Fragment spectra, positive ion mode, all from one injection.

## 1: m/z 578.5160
57.0341 1 C3H5O+
59.0497 12 C3H7O+
71.0860 1 C5H11+
83.0861 1 C6H11+
87.0443 26 C4H7O2+
95.0855 1 C7H11+
117.0906 2 C6H13O2+
142.9392 2
164.9208 14
167.0684 1 C7H12NaO3+
363.4193 1
533.3859 1
570.5674 1
578.5153 100 C34H69NNaO4+ precursor
What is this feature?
Tentatively the lipid Cer 34:0;O3 (C34H69NO4, [M+Na]+). This ion alone may not settle the call. It comes off at 426 s.

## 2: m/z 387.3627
81.0703 31 C6H9+
89.0598 31
95.0856 31 C7H11+
97.1010 26 C7H13+
107.0859 29 C8H11+
109.1013 40 C8H13+
121.1016 27
135.1169 100 C10H15+
147.1172 87 C11H15+
149.1339 29
161.1329 31 C12H17+
341.1943 83
368.3876 37
369.3506 38 C27H45+
What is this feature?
Tentatively Cholesterol, CC(C)CCCC(C)C1CCC2C3CC=C4CC(O)CCC4(C)C3CCC12C or a related isomer (C27H46O, [M+H]+). It comes off at 426 s.
Chance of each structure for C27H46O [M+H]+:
- Cholesterol, CC(C)CCCC(C)C1CCC2C3CC=C4CC(O)CCC4(C)C3CCC12C: 0.32
- CCCCCCC(C)C1CCC2C3CC=C4CC(O)CCC4(C)C3CCC12C: 0.12
- CC(CCC(C)(C)C)C1CCC2C3CC=C4CC(O)CCC4(C)C3CCC12C: 0.10
- CC(C)CCCC(C)C1CCC2C3CC=C4CC(O)CCC4(C)C3CC(C)C12: 0.08
- CCC(CCC(C)C1CCC2C1CCC1C3CCC(O)CC3=CCC12)C(C)C: 0.06
- none of these: 0.32

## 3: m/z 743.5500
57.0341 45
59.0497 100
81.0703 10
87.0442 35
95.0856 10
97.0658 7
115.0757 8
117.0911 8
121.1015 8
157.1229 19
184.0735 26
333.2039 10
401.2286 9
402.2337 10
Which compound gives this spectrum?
By mass alone: 157.1229 C9H17O2+, 97.0658 C6H9O+, 95.0856 C7H11+, 87.0442 C4H7O2+, 81.0703 C6H9+, 59.0497 C3H7O+, 57.0341 C3H5O+. No confident formula. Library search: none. It comes off at 427 s.

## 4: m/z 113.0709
54.0344 12 C3H4N+
60.0450 2
69.0452 9 C3H5N2+
70.0529 2
70.0656 9 C4H8N+
71.0608 11 C3H7N2+
72.0812 4
83.0607 100 C4H7N2+
85.0761 2
89.0023 3
95.0605 5 C5H7N2+
96.0809 7
98.0076 3
113.0711 23 C5H9N2O+ precursor
What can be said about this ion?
Likely formula C5H8N2O ([M+H]+, ion C5H9N2O+). It comes off at 427 s.

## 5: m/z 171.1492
55.0548 7 C4H7+
59.0608 1
60.0448 1
69.0702 2
72.0448 56 C3H6NO+
83.0858 13 C6H11+
89.0711 80 C3H9N2O+
97.1012 2
111.0808 4 C7H11O+
111.1169 1
130.0614 2
130.1594 1
154.1342 1
171.1494 100 C9H19N2O+ precursor
Best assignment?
Tentatively 3-Cyclohexyl-1,1-dimethylurea, CN(C)C(=O)NC1CCCCC1 or a related isomer (C9H18N2O, [M+H]+). It comes off at 428 s.
Chance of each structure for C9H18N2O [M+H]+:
- 3-Cyclohexyl-1,1-dimethylurea, CN(C)C(=O)NC1CCCCC1: 0.33
- none of these: 0.67

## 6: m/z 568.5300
81.0702 22 C6H9+
83.0858 15 C6H11+
95.0856 21 C7H11+
99.0442 28 C5H7O2+
193.1224 18 C12H17O2+
211.1329 19 C12H19O3+
252.2690 16 C17H34N+
264.2687 100 C18H34N+
265.2720 29
266.2842 25 C18H36N+
267.2316 31 C17H31O2+
282.2776 15 C18H36NO+
284.2937 20 C18H38NO+
550.5200 78 C35H68NO3+
What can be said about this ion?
Likely formula C35H69NO4 ([M+H]+, ion C35H70NO4+). It comes off at 428 s.

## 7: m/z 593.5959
83.0857 2
95.0855 2
142.9387 46
262.2537 4 C18H32N+
264.2688 9 C18H34N+
282.2804 4
292.2997 13 C20H38N+
293.3032 5
309.3261 35 C20H41N2+
309.3600 2
310.3099 100 C20H40NO+
311.3143 7
327.3375 24 C20H43N2O+
593.5971 4 C38H77N2O2+ precursor
What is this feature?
[M+H]+ of C38H76N2O2; probably CCCCCCCCCCCCCCCCCC(=O)NCCNC(=O)CCCCCCCCCCCCCCCCC or a near isomer. It comes off at 428 s.
Chance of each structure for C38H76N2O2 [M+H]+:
- CCCCCCCCCCCCCCCCCC(=O)NCCNC(=O)CCCCCCCCCCCCCCCCC: 0.73
- N-(2-aminoethyl)-N-octadecanoyloctadecanamide, CCCCCCCCCCCCCCCCCC(=O)N(CCN)C(=O)CCCCCCCCCCCCCCCCC: 0.05
- none of these: 0.22

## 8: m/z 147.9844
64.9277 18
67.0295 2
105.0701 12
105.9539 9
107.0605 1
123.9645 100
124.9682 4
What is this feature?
Likely inorganic or metal-containing ion. It comes off at 429 s.

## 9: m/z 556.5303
60.0449 25 C2H6NO+
69.0703 11 C5H9+
81.0701 18 C6H9+
83.0857 13 C6H11+
87.0442 35 C4H7O2+
95.0856 21 C7H11+
97.1013 11 C7H13+
266.2842 28 C18H36N+
270.2789 13 C17H36NO+
284.2946 43 C18H38NO+
520.5087 23 C34H66NO2+
538.5196 100 C34H68NO3+
539.5237 13
556.5306 11 C34H70NO4+ precursor
What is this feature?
Likely formula C34H69NO4 ([M+H]+, ion C34H70NO4+). It comes off at 432 s.

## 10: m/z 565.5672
61.0766 2
264.2685 7 C18H34N+
281.2949 29 C18H37N2+
282.2787 100 C18H36NO+
283.2824 6
292.2997 1
299.3052 19 C18H39N2O+
300.3078 1
309.3260 27 C20H41N2+
310.3097 96 C20H40NO+
311.3134 6
327.3369 19 C20H43N2O+
328.3390 1
565.5689 8 C36H73N2O2+ precursor
Identity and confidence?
[M+H]+ of C36H72N2O2; probably N-[2-(hexadecanoylamino)ethyl]octadecanamide, CCCCCCCCCCCCCCCCCC(=O)NCCNC(=O)CCCCCCCCCCCCCCC or a near isomer. Likely class: Fatty Acyls. It comes off at 432 s.
Chance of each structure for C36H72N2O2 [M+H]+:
- N-[2-(hexadecanoylamino)ethyl]octadecanamide, CCCCCCCCCCCCCCCCCC(=O)NCCNC(=O)CCCCCCCCCCCCCCC: 0.73
- none of these: 0.27

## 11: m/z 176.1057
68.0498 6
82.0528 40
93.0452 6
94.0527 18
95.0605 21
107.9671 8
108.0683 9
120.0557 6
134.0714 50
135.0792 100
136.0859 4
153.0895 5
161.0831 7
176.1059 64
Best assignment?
By mass alone: 68.0498 C4H6N+. No confident formula. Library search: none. It comes off at 432 s.

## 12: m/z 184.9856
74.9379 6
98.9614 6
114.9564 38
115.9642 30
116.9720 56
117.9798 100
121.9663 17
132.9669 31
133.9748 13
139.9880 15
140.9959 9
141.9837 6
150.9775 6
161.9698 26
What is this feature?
Likely inorganic or metal-containing ion. It comes off at 433 s.

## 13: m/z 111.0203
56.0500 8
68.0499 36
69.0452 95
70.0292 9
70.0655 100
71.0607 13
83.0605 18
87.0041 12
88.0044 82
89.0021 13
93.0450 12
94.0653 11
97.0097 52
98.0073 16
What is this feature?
No confident formula. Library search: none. It comes off at 433 s.

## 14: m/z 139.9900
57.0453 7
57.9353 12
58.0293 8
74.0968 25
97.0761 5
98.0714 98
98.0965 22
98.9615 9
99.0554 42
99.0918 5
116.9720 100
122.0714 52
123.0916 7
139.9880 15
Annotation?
No confident formula. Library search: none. It comes off at 434 s.

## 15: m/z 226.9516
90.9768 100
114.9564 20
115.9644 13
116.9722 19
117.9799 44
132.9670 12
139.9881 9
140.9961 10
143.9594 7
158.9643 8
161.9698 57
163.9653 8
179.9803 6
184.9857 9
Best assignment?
Likely inorganic or metal-containing ion. It comes off at 434 s.

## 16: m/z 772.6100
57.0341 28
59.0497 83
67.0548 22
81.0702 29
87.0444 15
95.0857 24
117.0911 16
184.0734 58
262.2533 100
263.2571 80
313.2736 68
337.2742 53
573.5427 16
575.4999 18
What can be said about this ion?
By mass alone: 95.0857 C7H11+, 87.0444 C4H7O2+, 81.0702 C6H9+, 67.0548 C5H7+, 59.0497 C3H7O+, 57.0341 C3H5O+. No confident formula. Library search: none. It comes off at 435 s.

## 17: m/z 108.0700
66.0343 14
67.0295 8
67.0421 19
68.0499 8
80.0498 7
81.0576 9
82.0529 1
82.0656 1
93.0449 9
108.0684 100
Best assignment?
By mass alone: 93.0449 C5H5N2+, 80.0498 C5H6N+, 68.0499 C4H6N+, 67.0295 C3H3N2+, 66.0343 C4H4N+. No confident formula. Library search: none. It comes off at 437 s.

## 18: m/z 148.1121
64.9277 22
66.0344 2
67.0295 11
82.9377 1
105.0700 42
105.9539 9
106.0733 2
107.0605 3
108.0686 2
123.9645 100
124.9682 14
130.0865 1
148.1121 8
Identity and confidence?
Composition C10H14N+; not identified further. This scan alone may not settle the call. Some main peaks are unassigned, so the spectrum may be mixed. It comes off at 437 s.

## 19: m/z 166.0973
59.0609 3
83.0606 20 C4H7N2+
102.9564 2
107.0604 6 C6H7N2+
109.0763 2
120.0808 5
122.0714 33 C6H8N3+
124.0871 100 C6H10N3+
125.0823 71
125.9723 5
138.1022 4
148.0871 10 C8H10N3+
149.0825 5
166.0976 47 C8H12N3O+ precursor
What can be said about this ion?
Likely formula C8H11N3O ([M+H]+, ion C8H12N3O+). It comes off at 437 s.
Chance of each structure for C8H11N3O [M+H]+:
- N-(2,5-dimethylpyrimidin-4-yl)acetamide, CC(=O)Nc1nc(C)ncc1C (in silico): 0.09
- CC(=O)Nc1cnc(C)nc1C (in silico): 0.04
- CC(=O)Nc1nc(C)cnc1C (in silico): 0.04
- none of these: 0.83

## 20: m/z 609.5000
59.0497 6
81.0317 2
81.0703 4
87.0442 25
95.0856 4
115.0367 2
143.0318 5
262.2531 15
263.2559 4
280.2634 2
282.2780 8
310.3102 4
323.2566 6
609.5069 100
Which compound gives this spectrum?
By mass alone: 95.0856 C7H11+, 87.0442 C4H7O2+, 81.0703 C6H9+, 59.0497 C3H7O+. No confident formula. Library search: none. It comes off at 438 s.

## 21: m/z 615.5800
57.0340 3 C3H5O+
59.0498 14 C3H7O+
60.0449 2
81.0702 3 C6H9+
87.0443 65 C4H7O2+
88.0475 7
119.0859 2
227.2024 3 C14H27O2+
264.2695 10 C18H34N+
282.2792 4 C18H36NO+
303.1956 2
412.3667 3
541.3456 2
615.5820 100 C38H76N2NaO2+ precursor
Identity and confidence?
[M+Na]+ of C38H76N2O2; probably CCCCCCCCCCCCCCCCCC(=O)NCCNC(=O)CCCCCCCCCCCCCCCCC or a near isomer. Likely class: Fatty Acyls. This ion alone may not settle the call. It comes off at 438 s.

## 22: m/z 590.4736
69.0702 1
81.0699 1 C6H9+
93.0698 1 C7H9+
94.0648 1
95.0855 1 C7H11+
98.0212 1
105.0696 1 C8H9+
119.0851 1 C9H11+
123.1169 1 C9H15+
133.1006 1
262.2529 19 C18H32N+
280.2617 3 C16H35NNaO+
348.2516 9 C19H35NNaO3+
590.4740 100 C34H65NNaO5+ precursor
What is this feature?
Likely formula C34H65NO5 ([M+Na]+, ion C34H65NNaO5+). This ion alone may not settle the call. It comes off at 439 s.

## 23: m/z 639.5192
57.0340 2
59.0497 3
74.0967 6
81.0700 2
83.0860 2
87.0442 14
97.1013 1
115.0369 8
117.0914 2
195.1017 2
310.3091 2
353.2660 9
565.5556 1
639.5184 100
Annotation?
By mass alone: 97.1013 C7H13+, 87.0442 C4H7O2+, 83.0860 C6H11+, 81.0700 C6H9+, 74.0967 C4H12N+, 59.0497 C3H7O+, 57.0340 C3H5O+. No confident formula. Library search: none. It comes off at 442 s.

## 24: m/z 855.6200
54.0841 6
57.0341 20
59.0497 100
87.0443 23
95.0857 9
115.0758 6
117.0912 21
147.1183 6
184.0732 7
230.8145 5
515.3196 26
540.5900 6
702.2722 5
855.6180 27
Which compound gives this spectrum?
By mass alone: 95.0857 C7H11+, 87.0443 C4H7O2+, 59.0497 C3H7O+, 57.0341 C3H5O+. No confident formula. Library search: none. It comes off at 442 s.

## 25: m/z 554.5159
57.0704 10 C4H9+
71.0859 13 C5H11+
73.0288 26 C3H5O2+
81.0702 8 C6H9+
85.1014 9 C6H13+
89.0598 24
95.0857 8 C7H11+
133.0860 14
142.9388 8
252.2690 30 C17H34N+
264.2688 100 C18H34N+
494.4957 16 C32H64NO2+
518.4931 9 C34H64NO2+
536.5045 11 C34H66NO3+
Which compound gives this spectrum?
Likely formula C34H67NO4 ([M+H]+, ion C34H68NO4+). Likely class: Sphingolipids. It comes off at 442 s.

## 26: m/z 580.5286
59.0497 5 C3H7O+
81.0702 7 C6H9+
87.0443 16 C4H7O2+
93.0701 5 C7H9+
94.0654 8 C6H8N+
95.0855 8 C7H11+
121.1016 7
245.2260 5 C18H29+
250.2536 7 C17H32N+
262.2530 100 C18H32N+
263.2562 5
280.2633 10 C18H34NO+
300.2891 5 C18H38NO2+
544.5090 6 C36H66NO2+
Annotation?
Likely formula C36H69NO4 ([M+H]+, ion C36H70NO4+). It comes off at 444 s.

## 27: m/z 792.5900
57.0341 24 C3H5O+
59.0497 100 C3H7O+
69.0703 3
81.0701 5 C6H9+
87.0442 15 C4H7O2+
95.0857 4
99.0805 4 C6H11O+
115.0757 10 C6H11O2+
117.0910 20 C6H13O2+
133.0862 3
175.1330 11 C9H19O3+
233.1742 4 C12H25O4+
639.1945 3
792.5975 57 C46H83NO7P+ precursor
What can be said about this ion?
Composition C46H83NO7P+; not identified further. Likely class: Glycerophospholipids. This scan alone may not settle the call. It comes off at 446 s.

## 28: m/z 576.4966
59.0497 19 C3H7O+
73.0288 12 C3H5O2+
85.8964 3
87.0442 41 C4H7O2+
181.0836 3 C8H14NaO3+
235.1307 17 C12H20NaO3+
311.2942 14 C20H39O2+
312.2667 3
312.2955 19
313.3007 3
494.4923 4 C32H64NO2+
516.4741 25 C32H63NNaO2+
519.3657 3
576.4973 100 C34H67NNaO4+ precursor
Identity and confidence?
Likely formula C34H67NO4 ([M+Na]+, ion C34H67NNaO4+). This scan alone may not settle the call. It comes off at 449 s.

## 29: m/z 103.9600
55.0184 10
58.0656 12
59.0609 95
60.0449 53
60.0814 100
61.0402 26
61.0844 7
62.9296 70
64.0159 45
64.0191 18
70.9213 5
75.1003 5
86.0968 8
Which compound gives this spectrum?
No confident formula. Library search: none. It comes off at 449 s.

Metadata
Species: Homo sapiens
Mass spectrometer: Q Exactive
Preparation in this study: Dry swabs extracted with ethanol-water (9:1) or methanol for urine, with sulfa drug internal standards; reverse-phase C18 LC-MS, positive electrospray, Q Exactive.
Study design: Metabolomics of human urine, feces and swabs of skin, oral, nasal, anal and vaginal sites from women living along an urbanization gradient, from jungle villages to the city. The design compares rural and urban living within each body site.
Extract: ethanol-water (9:1)
Material: feces
Clinical group: healthy
Method: C18 positive ESI, Q Exactive
Project: Amerindians UrbanizationGradient
Keywords: feces, urine, skin, urban
Accession: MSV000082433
